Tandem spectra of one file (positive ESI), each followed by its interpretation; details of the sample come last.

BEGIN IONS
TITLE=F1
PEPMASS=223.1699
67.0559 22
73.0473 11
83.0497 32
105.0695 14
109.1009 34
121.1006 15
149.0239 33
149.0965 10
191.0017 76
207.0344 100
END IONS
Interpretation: Likely formula C14H22O2 ([M+H]+, ion C14H23O2+). Some main peaks are unassigned, so the spectrum may be mixed. tR 270 s.

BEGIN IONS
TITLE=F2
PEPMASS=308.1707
43.0223 5
59.0522 24
69.0355 100
87.0451 62 C4H7O2+
101.0608 82 C5H9O2+
119.0708 54 C5H11O3+
155.0713 32 C8H11O3+
173.0790 25
187.0978 6 C9H15O4+
205.1069 32 C9H17O5+
END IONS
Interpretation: Likely formula C13H22O7 ([M+NH4]+, ion C13H26NO7+). Likely class: Carboxylic acids and derivatives. (p = 1.00). tR 222 s.
Chance of each structure for C13H22O7 [M+NH4]+: COC(=O)CC(C)OC(=O)CC(C)OC(=O)CC(C)O 46%; something else 54%

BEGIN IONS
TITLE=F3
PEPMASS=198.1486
55.0574 40
67.0559 57 C5H7+
69.0713 100 C5H9+
79.0585 37
81.0701 67 C6H9+
91.0547 58 C7H7+
93.0720 94
97.0648 50 C6H9O+
135.1135 70
152.1445 66 C10H18N+ loss of CH2O2
END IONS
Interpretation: The ion is C11H20NO2+. This scan alone may not settle the call. (p = 0.97). tR 231 s.
Chance of each structure for C11H19NO2 [M+H]+: azacyclododecane-2,12-dione, O=C1CCCCCCCCCC(=O)N1 12%; something else 88%

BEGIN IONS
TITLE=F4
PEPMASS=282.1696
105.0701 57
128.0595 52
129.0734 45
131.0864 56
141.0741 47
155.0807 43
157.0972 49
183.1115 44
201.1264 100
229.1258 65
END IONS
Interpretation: Likely formula C15H20O4 ([M+NH4]+, ion C15H24NO4+). Some main peaks are unassigned, so the spectrum may be mixed. tR 230 s.

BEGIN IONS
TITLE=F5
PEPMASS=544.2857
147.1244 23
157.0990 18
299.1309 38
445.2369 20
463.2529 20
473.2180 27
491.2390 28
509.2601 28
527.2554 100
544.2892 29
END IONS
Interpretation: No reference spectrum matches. Ranked ion formulas (unconfirmed): C23H39FN7O7+ (score 0.51, explains 96%). Under C23H39FN7O7+: fragments: 491.2390 C23H32FN6O5+, 473.2180 C19H30FN6O7+, 157.0990 C7H13N2O2+, 147.1244 C5H15N4O+. tR 243 s.

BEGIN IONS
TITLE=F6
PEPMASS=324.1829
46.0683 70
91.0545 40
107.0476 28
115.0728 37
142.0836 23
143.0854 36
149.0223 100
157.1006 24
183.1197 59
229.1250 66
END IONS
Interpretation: The ion is C17H26NO5+. This scan alone may not settle the call. Some main peaks are unassigned, so the spectrum may be mixed. tR 273 s.

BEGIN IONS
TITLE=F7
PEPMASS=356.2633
45.0370 33
89.0603 63 C4H9O2+
101.0949 17 C6H13O+
133.0864 40 C6H13O3+
145.1228 20 C8H17O2+
177.1128 21 C8H17O4+
189.1481 16 C10H21O3+
221.1393 9
249.1841 11
339.2383 100 C16H35O7+ loss of NH3
END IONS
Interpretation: [M+NH4]+ of C16H34O7; best candidate, uncertain: CCCCOCCOCCOCCOCCOCCOCCO. Likely class: Organooxygen compounds. (p = 0.66). tR 234 s.
Chance of each structure for C16H34O7 [M+NH4]+: CCCCOCCOCCOCCOCCOCCOCCO 66%; CC(C)COCCOCCOCCOCCOCCOCCO 3%; something else 31%

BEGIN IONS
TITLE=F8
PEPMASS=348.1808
80.0518 7
107.0489 100 C7H7O+
133.0635 35 C9H9O+
145.0602 20
163.0729 61
END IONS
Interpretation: Likely formula C19H22O5 ([M+NH4]+, ion C19H26NO5+). (p = 0.86). tR 274 s.
Chance of each structure for C19H22O5 [M+NH4]+: OCC(O)COc1ccc(Cc2ccc(OCC3CO3)cc2)cc1 10%; something else 90%

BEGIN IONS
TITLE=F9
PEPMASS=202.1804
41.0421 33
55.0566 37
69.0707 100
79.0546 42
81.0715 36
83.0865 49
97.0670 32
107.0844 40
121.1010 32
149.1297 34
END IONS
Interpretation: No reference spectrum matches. Ranked ion formulas (unconfirmed): C11H24NO2+ (score 0.30, explains 45%). Fragments with one fitting formula: 83.0865 C6H11+, 69.0707 C5H9+. tR 239 s.

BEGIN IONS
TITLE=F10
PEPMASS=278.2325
88.0760 31 C4H10NO+
104.0716 5 C4H10NO2+
132.1018 14 C6H14NO2+
149.0240 8
162.1112 9 C7H16NO3+
166.1079 10 C6H16NO4+
186.1844 38 C11H24NO+ loss of C3H8O3
230.2083 23
260.2245 11 C14H30NO3+ loss of H2O
278.2314 100 C14H32NO4+ precursor
END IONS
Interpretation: Likely formula C14H31NO4 ([M+H]+, ion C14H32NO4+). (p = 0.88). tR 234 s.
Chance of each structure for C14H31NO4 [M+H]+: CCCCCCCC[N+]([O-])(CCO)CCOCCO (in silico) 18%; 3-[2,3-dihydroxypropyl(octyl)amino]propane-1,2-diol, CCCCCCCCN(CC(O)CO)CC(O)CO 4%; something else 78%

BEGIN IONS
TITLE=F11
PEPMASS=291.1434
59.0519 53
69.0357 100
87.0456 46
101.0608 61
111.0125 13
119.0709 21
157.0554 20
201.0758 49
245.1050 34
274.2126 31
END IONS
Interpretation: The ion is C13H23O7+. Some main peaks are unassigned, so the spectrum may be mixed. tR 219 s.

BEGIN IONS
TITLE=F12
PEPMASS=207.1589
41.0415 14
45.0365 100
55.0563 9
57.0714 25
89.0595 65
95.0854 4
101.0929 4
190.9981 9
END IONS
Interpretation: [M+H]+ of C10H22O4; best candidate, uncertain: Triethylene glycol monobutyl ether, CCCCOCCOCCOCCO. Some main peaks are unassigned, so the spectrum may be mixed. tR 219 s.

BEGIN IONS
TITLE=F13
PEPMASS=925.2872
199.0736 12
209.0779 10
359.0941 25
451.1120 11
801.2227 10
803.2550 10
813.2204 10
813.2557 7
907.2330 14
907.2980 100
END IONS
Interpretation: Likely formula C56H44O13 ([M+H]+, ion C56H45O13+). Some main peaks are unassigned, so the spectrum may be mixed. tR 221 s.

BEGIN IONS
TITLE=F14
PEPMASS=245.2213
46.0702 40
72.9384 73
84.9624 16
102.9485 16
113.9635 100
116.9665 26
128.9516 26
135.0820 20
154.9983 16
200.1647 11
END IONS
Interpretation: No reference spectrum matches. No formula scored well. Neutral losses: C2H7N to 200.1647. tR 240 s.

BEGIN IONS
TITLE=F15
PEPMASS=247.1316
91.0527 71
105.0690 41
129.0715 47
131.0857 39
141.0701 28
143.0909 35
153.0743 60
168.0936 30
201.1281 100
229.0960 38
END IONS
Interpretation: The ion is C15H19O3+. Some main peaks are unassigned, so the spectrum may be mixed. tR 231 s.

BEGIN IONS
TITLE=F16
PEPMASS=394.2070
59.0520 28
69.0338 38 C4H5O+
87.0456 20 C4H7O2+
101.0595 100 C5H9O2+
119.0701 13 C5H11O3+
147.0496 9
155.0710 61 C8H11O3+
173.0883 13
187.0952 52 C9H15O4+
273.1266 29
END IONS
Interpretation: Tentative composition C17H32NO9+. (p = 0.57). tR 249 s.
Chance of each structure for C17H28O9 [M+NH4]+: COC(=O)CC(C)OC(=O)CC(C)OC(=O)CC(C)OC(=O)CC(C)O (in silico) 13%; something else 87%

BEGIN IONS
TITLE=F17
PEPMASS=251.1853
41.0423 8
45.0370 98
55.0557 9 C4H7+
57.0726 22
73.0641 8 C4H9O+
83.0874 9
89.0604 100 C4H9O2+
101.0967 24 C6H13O+
133.0855 24 C6H13O3+
251.1865 7 C12H27O5+ precursor
END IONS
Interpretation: Tentatively Tetraethyleneglycol monobutyl ether, CCCCOCCOCCOCCOCCO or a related isomer (C12H26O5, [M+H]+). (p = 0.51). tR 222 s.
Chance of each structure for C12H26O5 [M+H]+: Tetraethyleneglycol monobutyl ether, CCCCOCCOCCOCCOCCO 35%; something else 65%

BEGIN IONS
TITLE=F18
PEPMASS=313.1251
65.0396 1 C5H5+
71.0853 2 C5H11+
91.0531 8
117.0321 7
145.0267 8
149.0267 3
177.0553 21 C10H9O3+
209.0832 28 C11H13O4+
213.0720 9 C8H14NaO5+
313.1262 100 C13H22NaO7+ precursor
END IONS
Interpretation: Tentative composition C13H22NaO7+. (p = 0.66). tR 218 s.
Chance of each structure for C13H22O7 [M+Na]+: COC(=O)CC(C)OC(=O)CC(C)OC(=O)CC(C)O 45%; something else 55%

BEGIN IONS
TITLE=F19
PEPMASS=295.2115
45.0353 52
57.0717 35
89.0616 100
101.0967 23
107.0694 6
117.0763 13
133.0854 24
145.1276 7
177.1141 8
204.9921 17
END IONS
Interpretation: The ion is C14H31O6+. This scan alone may not settle the call. Some main peaks are unassigned, so the spectrum may be mixed. tR 228 s.

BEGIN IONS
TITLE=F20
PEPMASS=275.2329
41.0418 6
46.0682 17
84.9585 24
140.9148 27
149.1300 16 C6H17N2O2+
166.1584 28 C11H20N+
167.1434 21 C11H19O+
194.1515 27
212.1661 100 C12H22NO2+ loss of C2H9NO
214.9238 39
END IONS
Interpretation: Tentative composition C14H31N2O3+. (p = 0.66). tR 265 s.

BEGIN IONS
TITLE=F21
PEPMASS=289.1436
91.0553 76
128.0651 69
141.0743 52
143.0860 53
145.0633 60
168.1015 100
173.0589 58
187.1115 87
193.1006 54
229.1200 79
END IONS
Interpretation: Likely formula C17H20O4 ([M+H]+, ion C17H21O4+). Some main peaks are unassigned, so the spectrum may be mixed. tR 268 s.

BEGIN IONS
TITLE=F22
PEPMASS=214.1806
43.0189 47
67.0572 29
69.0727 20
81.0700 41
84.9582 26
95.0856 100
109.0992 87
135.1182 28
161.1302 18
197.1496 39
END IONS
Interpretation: The ion is C12H24NO2+. This scan alone may not settle the call. Some main peaks are unassigned, so the spectrum may be mixed. tR 255 s.

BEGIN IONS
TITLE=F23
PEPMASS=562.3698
110.0720 17 C5H8N3+
164.1176 7 C9H14N3+
234.1281 7 C17H16N+
251.1505 14 C12H19N4O2+
318.1855 5
350.2099 5 C18H28N3O4+
350.2337 5
449.2655 8 C25H33N6O2+
534.3854 7
562.3694 100 C28H48N7O5+ precursor
END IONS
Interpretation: Likely formula C28H47N7O5 ([M+H]+, ion C28H48N7O5+). This scan alone may not settle the call. (p = 0.72). tR 275 s.

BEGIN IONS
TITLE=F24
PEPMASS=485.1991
195.0627 6 C8H12NaO4+
281.0937 1
295.1165 11
299.1015 29
368.1245 5
381.1502 14 C17H26NaO8+
383.1472 16
485.2005 100 C21H34NaO11+ precursor
END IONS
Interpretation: Likely formula C21H34O11 ([M+Na]+, ion C21H34NaO11+). This scan alone may not settle the call. (p = 0.93). tR 277 s.
Chance of each structure for C21H34O11 [M+Na]+: COC(=O)CC(C)OC(=O)CC(C)OC(=O)CC(C)OC(=O)CC(C)OC(=O)CC(C)O (in silico) 21%; something else 79%

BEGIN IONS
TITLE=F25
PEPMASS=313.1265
89.0471 9
91.0563 4
101.9503 1
149.0262 3
177.0552 13 C10H9O3+
200.1263 5
209.0767 25 C9H14NaO4+
213.0728 8 C8H14NaO5+
313.1257 100 C13H22NaO7+ precursor
END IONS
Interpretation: Likely formula C13H22O7 ([M+Na]+, ion C13H22NaO7+). (p = 0.87). tR 221 s.
Chance of each structure for C13H22O7 [M+Na]+: COC(=O)CC(C)OC(=O)CC(C)OC(=O)CC(C)O 24%; something else 76%

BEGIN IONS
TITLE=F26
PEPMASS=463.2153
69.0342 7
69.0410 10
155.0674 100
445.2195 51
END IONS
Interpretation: The ion is C21H35O11+. This scan alone may not settle the call. tR 277 s.

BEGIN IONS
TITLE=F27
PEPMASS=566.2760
101.0574 15
161.0965 18 C11H13O+
177.0454 5
229.1236 11 C15H17O2+
243.0980 39
247.1381 6
489.2224 100
549.2448 8
END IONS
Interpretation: Tentative composition C25H44NO13+. This scan alone may not settle the call. (p = 0.80). tR 287 s.

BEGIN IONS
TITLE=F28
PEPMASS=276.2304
79.0547 37 C6H7+
81.0713 26 C6H9+
93.0742 100
95.0892 33
105.0695 27 C8H9+
119.0839 79
133.1006 42 C10H13+
147.1140 25
149.1316 95 C11H17+
259.2040 25 C18H27O+ loss of NH3
END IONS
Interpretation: The ion is C18H30NO+. (p = 0.97). tR 278 s.

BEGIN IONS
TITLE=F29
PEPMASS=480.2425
69.0345 38 C4H5O+
87.0447 44 C4H7O2+
101.0614 67 C5H9O2+
155.0709 37 C8H11O3+
173.0809 10 C8H13O4+
187.0946 100
273.1310 56 C13H21O6+
281.0522 27 C9H13O10+
377.1895 27
463.2421 51
END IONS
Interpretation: The ion is C21H38NO11+. Likely class: Carboxylic acids and derivatives. (p = 0.99). tR 277 s.

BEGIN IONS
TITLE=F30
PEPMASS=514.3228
89.0589 6 C4H9O2+
119.0678 6
133.0851 9 C6H13O3+
151.0966 9 C6H15O4+
173.0818 5 C8H13O4+
205.1079 12 C9H17O5+
207.1584 100 C10H23O4+
224.1877 20
291.1450 28
308.1762 12
END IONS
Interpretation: Likely formula C23H44O11 ([M+NH4]+, ion C23H48NO11+). (p = 0.72). tR 220 s.

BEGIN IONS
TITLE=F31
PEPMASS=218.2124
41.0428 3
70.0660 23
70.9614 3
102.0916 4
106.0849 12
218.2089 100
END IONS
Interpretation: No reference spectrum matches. Ranked ion formulas (unconfirmed): C12H28NO2+ (score 0.38, explains 75%). tR 220 s.

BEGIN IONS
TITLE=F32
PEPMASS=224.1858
45.0371 96
55.0552 15 C4H7+
57.0715 35 C4H9+ (*CCCC)
89.0609 100 C4H9O2+ (*CCOCCO)
101.0966 30 C6H13O+ (*CCOCCCC)
133.0857 49
151.0930 12
192.0008 7
207.1608 16 C10H23O4+ loss of NH3
208.0327 21
END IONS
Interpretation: Likely Triethylene glycol monobutyl ether, CCCCOCCOCCOCCO (C10H22O4, [M+NH4]+). Likely class: Organooxygen compounds. (p = 0.83). tR 219 s.
Chance of each structure for C10H22O4 [M+NH4]+: Triethylene glycol monobutyl ether, CCCCOCCOCCOCCO 83%; something else 17%

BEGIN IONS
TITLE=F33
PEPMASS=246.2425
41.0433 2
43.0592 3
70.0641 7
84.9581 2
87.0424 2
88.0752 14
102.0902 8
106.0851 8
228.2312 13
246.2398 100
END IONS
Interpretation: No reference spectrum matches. Ranked ion formulas (unconfirmed): C14H32NO2+ (score 0.89, explains 55%). The first would be C14H31NO2 as [M+H]+. Under C14H32NO2+: main product ions: 228.2312 C14H30NO+, 106.0851 C4H12NO2+, 102.0902 C5H12NO+, 88.0752 C4H10NO+, 70.0641 C4H8N+. Neutral losses: H2O to 228.2312. tR 290 s.

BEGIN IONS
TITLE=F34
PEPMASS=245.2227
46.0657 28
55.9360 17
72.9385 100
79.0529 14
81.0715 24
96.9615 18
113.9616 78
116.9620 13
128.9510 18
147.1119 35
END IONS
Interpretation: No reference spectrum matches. No formula scored well. Fragments with one fitting formula: 147.1119 C6H15N2O2+, 46.0657 C2H8N+. tR 247 s.

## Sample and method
Source given for the study: unidentified soil organisms
Acquired on: TripleTOF 5600
Sample: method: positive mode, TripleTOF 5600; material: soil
Title: Nitrogen deposition soil samples
